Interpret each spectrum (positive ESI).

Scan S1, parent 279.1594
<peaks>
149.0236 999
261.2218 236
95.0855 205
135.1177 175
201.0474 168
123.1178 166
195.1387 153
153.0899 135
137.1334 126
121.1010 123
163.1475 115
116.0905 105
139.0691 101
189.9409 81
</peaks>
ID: C16H23O4+; most likely C16H22O4 as [M+H]+. No structure assigned. A better scan would help confirm this. Confidence 0.76. tR 20.4 min.
Structure candidates for C16H22O4 [M+H]+, most likely first: Dibutyl phthalate, CCCCOC(=O)c1ccccc1C(=O)OCCCC, p=0.10 | none of these, p=0.90
Assigned peaks: 195.1387: C12H19O2+ (loss of C4H4O2) | 163.1475: C12H19+ | 149.0236: C8H5O3+ | 137.1334: C10H17+ | 135.1177: C10H15+ | 123.1178: C9H15+ | 121.1010: C9H13+ | 95.0855: C7H11+

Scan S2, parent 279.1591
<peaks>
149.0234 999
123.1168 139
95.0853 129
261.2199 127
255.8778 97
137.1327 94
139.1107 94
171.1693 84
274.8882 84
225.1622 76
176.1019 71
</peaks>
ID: C16H23O4+; most likely C16H22O4 as [M+H]+. No structure assigned. A better scan would help confirm this. Confidence 0.90. tR 21.5 min.
Structure candidates for C16H22O4 [M+H]+, most likely first: Dibutyl phthalate, CCCCOC(=O)c1ccccc1C(=O)OCCCC, p=0.29 | Diisobutyl phthalate, CC(C)COC(=O)c1ccccc1C(=O)OCC(C)C, p=0.07 | MEHP, CCCCC(CC)COC(=O)c1ccccc1C(=O)O, p=0.07 | Octyl hydrogen phthalate, CCCCCCCCOC(=O)c1ccccc1C(=O)O, p=0.06 | none of these, p=0.51
Assigned peaks: 149.0234: C8H5O3+ | 137.1327: C10H17+ | 123.1168: C9H15+ | 95.0853: C7H11+

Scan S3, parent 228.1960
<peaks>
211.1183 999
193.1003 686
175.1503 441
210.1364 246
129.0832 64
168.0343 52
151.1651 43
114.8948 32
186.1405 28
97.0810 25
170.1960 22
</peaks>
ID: Best ion formula, uncertain: C13H26NO2+. Much of the strong signal is not assigned to this ion. tR 20.5 min.

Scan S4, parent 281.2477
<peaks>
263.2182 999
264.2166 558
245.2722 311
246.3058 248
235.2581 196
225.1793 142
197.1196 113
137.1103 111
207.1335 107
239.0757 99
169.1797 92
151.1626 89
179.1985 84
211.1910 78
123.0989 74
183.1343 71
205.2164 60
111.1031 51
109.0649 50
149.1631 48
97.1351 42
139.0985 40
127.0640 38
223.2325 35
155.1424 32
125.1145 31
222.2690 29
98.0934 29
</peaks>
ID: Ion formula C18H33O2+; adduct and structure open. A better scan would help confirm this. Much of the strong signal is not assigned to this ion. tR 20.9 min.

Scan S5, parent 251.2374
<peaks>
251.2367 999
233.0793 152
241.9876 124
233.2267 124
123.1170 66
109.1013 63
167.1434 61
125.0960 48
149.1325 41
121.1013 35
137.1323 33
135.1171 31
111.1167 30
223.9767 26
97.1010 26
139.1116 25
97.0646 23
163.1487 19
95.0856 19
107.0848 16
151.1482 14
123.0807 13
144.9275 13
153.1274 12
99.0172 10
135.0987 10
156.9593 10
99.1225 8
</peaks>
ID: Ion formula C17H31O+; adduct and structure open. Confidence 0.99. tR 20.9 min.
Assigned peaks: 251.2367: precursor | 233.2267: C17H29+ (loss of H2O) | 167.1434: C11H19O+ (loss of C6H12) | 163.1487: C12H19+ (loss of C5H12O) | 153.1274: C10H17O+ (loss of C7H14) | 151.1482: C11H19+ | 149.1325: C11H17+ | 139.1116: C9H15O+ | 137.1323: C10H17+ | 135.1171: C10H15+ | 125.0960: C8H13O+ | 123.1170: C9H15+ | 123.0807: C8H11O+ | 121.1013: C9H13+ | 111.1167: C8H15+ | 109.1013: C8H13+ | 107.0848: C8H11+ | 97.1010: C7H13+ | 97.0646: C6H9O+ | 95.0856: C7H11+

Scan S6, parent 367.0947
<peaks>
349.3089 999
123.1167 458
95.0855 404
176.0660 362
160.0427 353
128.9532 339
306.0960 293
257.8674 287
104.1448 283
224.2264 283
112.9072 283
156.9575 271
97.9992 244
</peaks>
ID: Fragments with one fitting formula: 123.1167 C9H15+, 95.0855 C7H11+. Formula: undetermined. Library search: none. tR 21.4 min.

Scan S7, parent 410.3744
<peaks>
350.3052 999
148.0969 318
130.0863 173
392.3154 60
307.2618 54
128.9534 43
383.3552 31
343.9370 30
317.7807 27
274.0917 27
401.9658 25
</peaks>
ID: Fragments with one fitting formula: 148.0969 C6H14NO3+, 130.0863 C6H12NO2+. Formula: undetermined. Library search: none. tR 20.7 min.

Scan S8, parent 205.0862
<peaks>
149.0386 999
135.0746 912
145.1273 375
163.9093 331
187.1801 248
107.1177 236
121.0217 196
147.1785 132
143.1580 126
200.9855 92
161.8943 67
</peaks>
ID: C12H13O3+; most likely C12H12O3 as [M+H]+. No structure assigned. Much of the strong signal is not assigned to this ion. tR 21.1 min.

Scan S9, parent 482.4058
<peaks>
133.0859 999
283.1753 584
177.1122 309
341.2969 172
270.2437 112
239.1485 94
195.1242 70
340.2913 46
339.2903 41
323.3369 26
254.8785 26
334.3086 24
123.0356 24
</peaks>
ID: C25H56NO7+; most likely C25H52O7 as [M+NH4]+. No structure assigned. Confidence 0.88. tR 19.7 min.
Structure candidates for C25H52O7 [M+NH4]+, most likely first: CCCCCCCCCCCCCOCCOCCOCCOCCOCCOCCO, p=0.24 | CCCCCCCCCCCC(C)OCCOCCOCCOCCOCCOCCO (in silico), p=0.08 | none of these, p=0.68
Assigned peaks: 283.1753: C12H27O7+ | 239.1485: C10H23O6+

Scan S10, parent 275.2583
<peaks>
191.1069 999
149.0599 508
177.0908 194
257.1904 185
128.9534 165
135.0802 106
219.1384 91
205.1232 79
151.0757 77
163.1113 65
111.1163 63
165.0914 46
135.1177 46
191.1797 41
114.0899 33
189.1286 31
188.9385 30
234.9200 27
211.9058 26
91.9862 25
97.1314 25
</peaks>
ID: Formula: undetermined. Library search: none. tR 20.2 min.

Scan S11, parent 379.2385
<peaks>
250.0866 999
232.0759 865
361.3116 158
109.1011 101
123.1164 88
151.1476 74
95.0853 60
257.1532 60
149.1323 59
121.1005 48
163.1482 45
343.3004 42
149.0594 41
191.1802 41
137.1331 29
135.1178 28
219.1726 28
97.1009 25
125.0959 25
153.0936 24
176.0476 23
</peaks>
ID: [M+NH4]+ of C24H27NO2, probably Octocrylene, CCCCC(CC)COC(=O)C(C#N)=C(c1ccccc1)c1ccccc1. Confidence 0.72. tR 19.8 min.
Structure candidates for C24H27NO2 [M+NH4]+, most likely first: Octocrylene, CCCCC(CC)COC(=O)C(C#N)=C(c1ccccc1)c1ccccc1, p=0.72 | octan-2-yl 2-cyano-3,3-diphenylprop-2-enoate, CCCCCCC(C)OC(=O)C(C#N)=C(c1ccccc1)c1ccccc1, p=0.14 | octyl 2-cyano-3,3-diphenylprop-2-enoate, CCCCCCCCOC(=O)C(C#N)=C(c1ccccc1)c1ccccc1, p=0.03 | none of these, p=0.11
Assigned peaks: 257.1532: C17H21O2+ | 250.0866: C16H12NO2+ (*OC(=O)C(C#N)=C(c1ccccc1)c1ccccc1) | 191.1802: C14H23+ | 163.1482: C12H19+ | 151.1476: C11H19+ | 149.1323: C11H17+ | 149.0594: C9H9O2+ | 123.1164: C9H15+ | 121.1005: C9H13+ | 109.1011: C8H13+ | 95.0853: C7H11+

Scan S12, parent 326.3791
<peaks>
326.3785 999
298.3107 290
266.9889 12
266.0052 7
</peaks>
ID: Best ion formula, uncertain: C22H48N+. A better scan would help confirm this. tR 21.1 min.

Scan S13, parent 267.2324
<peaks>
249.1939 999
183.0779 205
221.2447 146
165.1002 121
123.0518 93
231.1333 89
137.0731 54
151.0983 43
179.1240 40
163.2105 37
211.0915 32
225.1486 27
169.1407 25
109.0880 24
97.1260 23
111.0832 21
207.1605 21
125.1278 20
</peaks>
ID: Ion formula C17H31O2+; adduct and structure open. A better scan would help confirm this. Much of the strong signal is not assigned to this ion. tR 19.6 min.

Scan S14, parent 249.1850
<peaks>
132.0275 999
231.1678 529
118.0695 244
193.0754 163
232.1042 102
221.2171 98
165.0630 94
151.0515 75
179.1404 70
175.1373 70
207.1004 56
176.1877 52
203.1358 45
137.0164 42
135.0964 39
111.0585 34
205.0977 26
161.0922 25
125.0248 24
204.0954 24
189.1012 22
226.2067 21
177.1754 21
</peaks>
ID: Ion formula C16H25O2+; adduct and structure open. A better scan would help confirm this. Much of the strong signal is not assigned to this ion. tR 20.4 min.

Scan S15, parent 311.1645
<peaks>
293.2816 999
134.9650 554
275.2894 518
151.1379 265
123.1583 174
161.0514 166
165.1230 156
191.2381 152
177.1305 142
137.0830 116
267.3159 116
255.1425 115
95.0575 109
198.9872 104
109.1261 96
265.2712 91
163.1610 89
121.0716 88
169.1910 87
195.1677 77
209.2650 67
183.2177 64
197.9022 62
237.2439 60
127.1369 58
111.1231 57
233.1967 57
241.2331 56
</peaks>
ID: Ion formula C20H23O3+; adduct and structure open. A better scan would help confirm this. Much of the strong signal is not assigned to this ion. tR 20.4 min.

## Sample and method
Source: Homo sapiens
Instrument: LTQ Orbitrap Velos
Preparation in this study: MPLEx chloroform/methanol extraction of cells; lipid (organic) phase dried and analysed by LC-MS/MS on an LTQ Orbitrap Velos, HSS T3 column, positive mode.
Treatment: icMERS-CoV infection
Material: primary lung fibroblasts
Time: 12 h
Method: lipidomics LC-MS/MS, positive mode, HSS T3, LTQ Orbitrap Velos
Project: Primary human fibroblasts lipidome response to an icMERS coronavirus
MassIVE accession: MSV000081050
